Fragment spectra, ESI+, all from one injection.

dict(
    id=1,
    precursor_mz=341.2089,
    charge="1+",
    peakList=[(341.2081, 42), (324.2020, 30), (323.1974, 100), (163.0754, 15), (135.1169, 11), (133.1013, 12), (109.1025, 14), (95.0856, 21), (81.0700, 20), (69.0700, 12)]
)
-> C20H30NaO3+; most likely C20H30O3 as [M+Na]+. No structure assigned. This scan alone may not settle the call. Estimated probability 0.73. Retention 5.3 min.
Fragment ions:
- 341.2081 = C20H30NaO3+ precursor
- 323.1974 = C20H28NaO2+
- 163.0754 = C10H11O2+
- 135.1169 = C10H15+
- 133.1013 = C10H13+
- 109.1025 = C8H13+
- 95.0856 = C7H11+
- 81.0700 = C6H9+
- 69.0700 = C5H9+

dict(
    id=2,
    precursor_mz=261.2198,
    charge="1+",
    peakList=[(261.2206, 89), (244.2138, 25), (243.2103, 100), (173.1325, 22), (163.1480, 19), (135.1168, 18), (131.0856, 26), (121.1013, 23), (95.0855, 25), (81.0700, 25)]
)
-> A weak lead: FA 18:3, C18H30O2, [M+H-H2O]+. Estimated probability 0.59. Retention 5.3 min.
Fragment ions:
- 261.2206 = C18H29O+ precursor
- 243.2103 = C18H27+
- 173.1325 = C13H17+
- 163.1480 = C12H19+
- 135.1168 = C10H15+
- 131.0856 = C10H11+
- 121.1013 = C9H13+
- 95.0855 = C7H11+
- 81.0700 = C6H9+

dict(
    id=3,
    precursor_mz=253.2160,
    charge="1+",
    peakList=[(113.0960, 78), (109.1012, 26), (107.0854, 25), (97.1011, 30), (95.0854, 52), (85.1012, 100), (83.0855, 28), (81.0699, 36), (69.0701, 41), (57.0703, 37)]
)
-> Tentatively 10-keto palmitic acid, CCCCCCC(=O)CCCCCCCCC(=O)O (C16H30O3, [M+H-H2O]+). Estimated probability 0.58. Retention 5.3 min.
Fragment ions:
- 113.0960 = C7H13O+
- 109.1012 = C8H13+
- 107.0854 = C8H11+
- 97.1011 = C7H13+
- 95.0854 = C7H11+
- 85.1012 = C6H13+
- 83.0855 = C6H11+
- 81.0699 = C6H9+
- 69.0701 = C5H9+
- 57.0703 = C4H9+
Ranked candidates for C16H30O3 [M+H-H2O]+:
- 10-keto palmitic acid, CCCCCCC(=O)CCCCCCCCC(=O)O: 0.58
- something else: 0.42

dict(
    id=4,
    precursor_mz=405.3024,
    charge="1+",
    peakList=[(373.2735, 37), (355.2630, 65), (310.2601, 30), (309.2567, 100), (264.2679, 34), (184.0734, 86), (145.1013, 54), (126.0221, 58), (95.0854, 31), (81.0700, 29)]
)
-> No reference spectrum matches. No confident formula. Low-mass fragments fit 145.1013 C11H13+, 95.0854 C7H11+, 81.0700 C6H9+. Retention 5.3 min.

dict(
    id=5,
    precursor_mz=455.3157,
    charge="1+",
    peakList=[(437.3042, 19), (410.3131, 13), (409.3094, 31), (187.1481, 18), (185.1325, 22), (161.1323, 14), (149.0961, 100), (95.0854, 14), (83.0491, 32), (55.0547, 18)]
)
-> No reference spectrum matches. No confident formula. Mass differences fit H2O to 437.3042, CH2O2 to 409.3094. Low-mass fragments fit 161.1323 C12H17+, 95.0854 C7H11+, 55.0547 C4H7+. Retention 5.3 min.

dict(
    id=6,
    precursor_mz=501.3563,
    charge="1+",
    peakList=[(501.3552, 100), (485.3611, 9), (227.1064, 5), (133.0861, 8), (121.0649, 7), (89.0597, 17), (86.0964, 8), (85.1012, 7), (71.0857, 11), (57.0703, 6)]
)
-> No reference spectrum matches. No confident formula. Low-mass fragments fit 89.0597 C4H9O2+, 86.0964 C5H12N+, 85.1012 C6H13+, 71.0857 C5H11+, 57.0703 C4H9+. Often a marker: 89.0597 (polyethylene glycol unit), 86.0964 (leucine or isoleucine immonium); isomers are possible. Retention 5.3 min.

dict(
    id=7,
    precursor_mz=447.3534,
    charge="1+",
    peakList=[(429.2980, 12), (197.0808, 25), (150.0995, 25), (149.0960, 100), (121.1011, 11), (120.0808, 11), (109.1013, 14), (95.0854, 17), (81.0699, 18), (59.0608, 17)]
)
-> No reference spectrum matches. No confident formula. Low-mass fragments fit 121.1011 C9H13+, 120.0808 C8H10N+, 109.1013 C8H13+, 95.0854 C7H11+, 81.0699 C6H9+, 59.0608 C2H7N2+. Retention 5.3 min.

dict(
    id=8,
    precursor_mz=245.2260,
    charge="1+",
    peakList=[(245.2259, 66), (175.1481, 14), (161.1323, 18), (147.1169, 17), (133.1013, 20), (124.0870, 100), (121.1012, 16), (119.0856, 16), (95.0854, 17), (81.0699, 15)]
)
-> Composition C18H29+; not identified further. Estimated probability 1.00. Retention 5.3 min.
Fragment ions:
- 245.2259 = C18H29+ precursor
- 175.1481 = C13H19+
- 161.1323 = C12H17+
- 147.1169 = C11H15+
- 133.1013 = C10H13+
- 121.1012 = C9H13+
- 119.0856 = C9H11+
- 95.0854 = C7H11+
- 81.0699 = C6H9+
Ranked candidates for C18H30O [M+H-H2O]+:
- octadeca-7,9,12,15-tetraen-6-ol, CCC=CCC=CCC=CC=CC(O)CCCCC: 0.05
- something else: 0.95

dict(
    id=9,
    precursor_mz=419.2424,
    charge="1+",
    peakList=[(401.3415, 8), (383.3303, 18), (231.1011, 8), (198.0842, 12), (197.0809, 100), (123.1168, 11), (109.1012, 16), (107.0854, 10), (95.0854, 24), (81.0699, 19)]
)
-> C24H35O6+; most likely C24H34O6 as [M+H]+. No structure assigned. Estimated probability 0.73. Retention 5.4 min.
Fragment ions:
- 231.1011 = C14H15O3+
- 197.0809 = C10H13O4+
- 123.1168 = C9H15+
- 109.1012 = C8H13+
- 107.0854 = C8H11+
- 95.0854 = C7H11+
- 81.0699 = C6H9+

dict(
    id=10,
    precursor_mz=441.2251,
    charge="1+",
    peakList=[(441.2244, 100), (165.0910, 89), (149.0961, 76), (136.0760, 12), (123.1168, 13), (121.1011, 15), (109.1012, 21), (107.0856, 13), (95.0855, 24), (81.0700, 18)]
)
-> Tentative composition C24H34NaO6+. Another ion of the same compound would help confirm this. Estimated probability 0.80. Retention 5.4 min.
Fragment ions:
- 441.2244 = C24H34NaO6+ precursor
- 165.0910 = C10H13O2+
- 149.0961 = C10H13O+
- 123.1168 = C9H15+
- 121.1011 = C9H13+
- 109.1012 = C8H13+
- 107.0856 = C8H11+
- 95.0855 = C7H11+
- 81.0700 = C6H9+

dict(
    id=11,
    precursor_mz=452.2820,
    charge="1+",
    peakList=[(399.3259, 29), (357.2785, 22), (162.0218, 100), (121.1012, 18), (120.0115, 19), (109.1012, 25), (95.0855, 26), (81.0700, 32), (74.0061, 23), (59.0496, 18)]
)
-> Tentative composition C25H42NO4S+. This scan alone may not settle the call. Estimated probability 0.71. Retention 5.4 min.
Fragment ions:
- 357.2785 = C24H37O2+
- 162.0218 = C5H8NO3S+
- 121.1012 = C9H13+
- 120.0115 = C3H6NO2S+
- 109.1012 = C8H13+
- 95.0855 = C7H11+
- 81.0700 = C6H9+
- 74.0061 = C2H4NS+
- 59.0496 = C3H7O+
Ranked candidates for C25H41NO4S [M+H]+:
- CC(=O)NC(CS(=O)CC=C(C)CCC=C(C)CCC=C(C)CCC=C(C)C)C(=O)O: 0.33
- something else: 0.67

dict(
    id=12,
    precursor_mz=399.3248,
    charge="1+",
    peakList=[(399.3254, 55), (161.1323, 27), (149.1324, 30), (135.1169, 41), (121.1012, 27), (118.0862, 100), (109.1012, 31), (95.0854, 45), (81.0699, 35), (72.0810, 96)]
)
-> Composition C27H43O2+; not identified further. Estimated probability 0.95. Retention 5.4 min.
Fragment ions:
- 399.3254 = C27H43O2+ precursor
- 161.1323 = C12H17+
- 149.1324 = C11H17+
- 135.1169 = C10H15+
- 121.1012 = C9H13+
- 109.1012 = C8H13+
- 95.0854 = C7H11+
- 81.0699 = C6H9+

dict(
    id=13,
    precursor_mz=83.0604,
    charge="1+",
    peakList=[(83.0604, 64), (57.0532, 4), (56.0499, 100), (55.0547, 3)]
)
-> C4H7N2+; most likely C4H6N2 as [M+H]+. No structure assigned. Estimated probability 0.83. Retention 5.4 min.
Fragment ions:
- 83.0604 = C4H7N2+ precursor
- 56.0499 = C3H6N+
Ranked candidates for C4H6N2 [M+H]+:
- Fomepizole, Cc1cn[nH]c1: 0.29
- 4-methylimidazole, Cc1cnc[nH]1: 0.08
- 1-Methylimidazole, Cn1ccnc1: 0.08
- 2-Methylimidazole, Cc1ncc[nH]1: 0.04
- something else: 0.51

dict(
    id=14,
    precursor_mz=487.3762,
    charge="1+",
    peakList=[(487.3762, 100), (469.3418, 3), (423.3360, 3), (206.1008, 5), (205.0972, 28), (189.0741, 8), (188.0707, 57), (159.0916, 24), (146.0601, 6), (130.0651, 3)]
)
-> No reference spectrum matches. No confident formula. Low-mass fragments fit 159.0916 C10H11N2+, 130.0651 C9H8N+. Often a marker: 159.0916 (tryptophan immonium); isomers are possible. Retention 5.4 min.

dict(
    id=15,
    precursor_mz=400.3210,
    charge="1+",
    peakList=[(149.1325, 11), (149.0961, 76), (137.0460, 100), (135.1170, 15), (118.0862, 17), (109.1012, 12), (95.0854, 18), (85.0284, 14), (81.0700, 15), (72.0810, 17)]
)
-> Tentative composition C26H42NO2+. Estimated probability 0.58. Retention 5.4 min.
Fragment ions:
- 149.1325 = C11H17+
- 149.0961 = C10H13O+
- 137.0460 = C7H7NO2+•
- 135.1170 = C10H15+
- 118.0862 = C5H12NO2+
- 109.1012 = C8H13+
- 95.0854 = C7H11+
- 85.0284 = C4H5O2+
- 81.0700 = C6H9+
- 72.0810 = C4H10N+

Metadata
Species: Mus musculus
MS platform: Q-Exactive
Preparation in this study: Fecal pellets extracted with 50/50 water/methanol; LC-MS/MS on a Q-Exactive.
Treatment: room air control
Medium: high-fat diet
Genotype: LDLR knockout
Material: feces
Extract: 50/50 water/methanol
Cage: 3
Time: collection 9
Dose: 8 weeks
Latitude and longitude as deposited: 32.84 N, 117.26 W
Setting: On counter
Study: Mouse Fecal Metabolites
